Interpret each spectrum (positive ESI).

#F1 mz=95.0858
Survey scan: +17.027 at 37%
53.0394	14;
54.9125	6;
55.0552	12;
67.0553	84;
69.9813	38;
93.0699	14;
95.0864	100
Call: Mass differences fit C2H4 to 67.0553, C3H6 to 53.0394. By mass alone: 93.0699 C7H9+. No formula scored well. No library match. tR 914 s. Collision energy 30.

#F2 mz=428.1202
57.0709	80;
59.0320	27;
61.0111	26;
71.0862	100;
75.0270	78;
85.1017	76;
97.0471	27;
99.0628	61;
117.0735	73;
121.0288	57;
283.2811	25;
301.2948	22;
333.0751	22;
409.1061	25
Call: By mass alone: 85.1017 C6H13+, 71.0862 C5H11+. No formula scored well. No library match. The spectrum may be mixed. tR 912 s. Collision energy 30.

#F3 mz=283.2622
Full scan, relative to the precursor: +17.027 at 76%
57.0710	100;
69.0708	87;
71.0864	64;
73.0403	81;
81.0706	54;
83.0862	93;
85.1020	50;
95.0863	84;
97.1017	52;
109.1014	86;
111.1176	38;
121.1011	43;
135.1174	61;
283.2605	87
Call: By mass alone: 111.1176 C8H15+, 109.1014 C8H13+, 97.1017 C7H13+, 95.0863 C7H11+, 83.0862 C6H11+, 81.0706 C6H9+, 73.0403 C2H5N2O+. No formula scored well. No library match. tR 911 s. Collision energy 30.

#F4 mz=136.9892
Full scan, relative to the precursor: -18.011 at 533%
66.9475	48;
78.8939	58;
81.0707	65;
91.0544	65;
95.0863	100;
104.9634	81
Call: Reads as iron adduct ion (FeC2H9O3+). This scan alone may not settle the call. (p = 0.93). tR 914 s. Collision energy 30.

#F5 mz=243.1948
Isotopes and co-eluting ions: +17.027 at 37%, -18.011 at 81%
67.0553	29 <C5H7+ loss of C9H20O3>;
69.0708	29 <C5H9+ loss of C9H18O3>;
71.0500	23 <C4H7O+ loss of C10H20O2>;
81.0708	65 <C6H9+ loss of C8H18O3>;
83.0863	51 <C6H11+ loss of C8H16O3>;
95.0863	100 <C7H11+ loss of C7H16O3>;
97.1018	41 <C7H13+ loss of C7H14O3>;
109.1015	71 <C8H13+ loss of C6H14O3>;
123.1166	26 <C9H15+ loss of C5H12O3>;
133.1011	24 <C10H13+ loss of C4H14O3>;
175.1490	42 <C13H19+ loss of CH8O3>;
189.1639	30 <C14H21+ loss of 3 H2O>;
210.1864	24;
226.1796	60
Call: Ion C14H27O3+, likely [M+H]+ of C14H26O3; structure open. (p = 0.88). tR 915 s. Collision energy 30.

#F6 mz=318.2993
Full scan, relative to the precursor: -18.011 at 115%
57.0709	25 <C4H9+>;
63.0084	6 <CH3O3+>;
69.0708	6 <C5H9+>;
71.0864	19 <C5H11+>;
72.0897	5;
77.0237	5 <C2H5O3+>;
83.0863	6 <C6H11+>;
85.1018	12 <C6H13+>;
95.0865	6 <C7H11+>;
99.0443	6 <C5H7O2+>;
122.0815	9 <C4H12NO3+ loss of C14H28>;
155.0600	8;
270.2799	20 <C17H36NO+ loss of CH4O2>;
318.3021	100 <C18H40NO3+ (precursor)>
Call: Ion formula probably C18H40NO3+. (p = 0.76). tR 912 s. Collision energy 30.

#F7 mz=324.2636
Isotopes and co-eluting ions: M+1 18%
57.0709	14 <C4H9+>;
61.0112	4;
71.0864	13 <C5H11+>;
73.0403	4;
75.0271	4;
77.0057	3;
85.1019	7 <C6H13+>;
91.0576	3;
117.0738	3;
163.1110	7;
219.1749	100 <C15H23O+ loss of C3H11N3O>;
220.1786	8;
223.1424	5;
279.2068	6 <C16H27N2O2+ loss of C2H7N>
Call: Ion formula probably C18H34N3O2+. (p = 0.69). tR 914 s. Collision energy 30.

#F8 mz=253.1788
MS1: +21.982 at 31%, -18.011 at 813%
57.0710	100 <C4H9+ loss of C11H16O3>;
69.0708	8 <C5H9+ loss of C10H16O3>;
71.0864	86 <C5H11+ loss of C10H14O3>;
83.0862	8 <C6H11+ loss of C9H14O3>;
85.1018	50 <C6H13+ loss of C9H12O3>;
95.0864	10 <C7H11+ loss of C8H14O3>;
97.1017	5 <C7H13+ loss of C8H12O3>;
98.9845	14;
109.1015	9 <C8H13+ loss of C7H12O3>;
123.1167	5 <C9H15+ loss of C6H10O3>;
137.1330	5 <C10H17+ loss of C5H8O3>;
141.0551	7 <C7H9O3+ loss of C8H16>;
197.1174	20 <C11H17O3+ loss of C4H8>;
235.2070	5
Call: Ion C15H25O3+, likely [M+H]+ of C15H24O3; structure open. (p = 0.78). tR 914 s. Collision energy 30.

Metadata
Organism or sample type: Homo sapiens
Acquired on: Agilent 6545 QTOF
Material: breast cancer cells
Strain: MDA-MB-231
Genotype: control (empty vector)
Extract: 80% methanol
Sample: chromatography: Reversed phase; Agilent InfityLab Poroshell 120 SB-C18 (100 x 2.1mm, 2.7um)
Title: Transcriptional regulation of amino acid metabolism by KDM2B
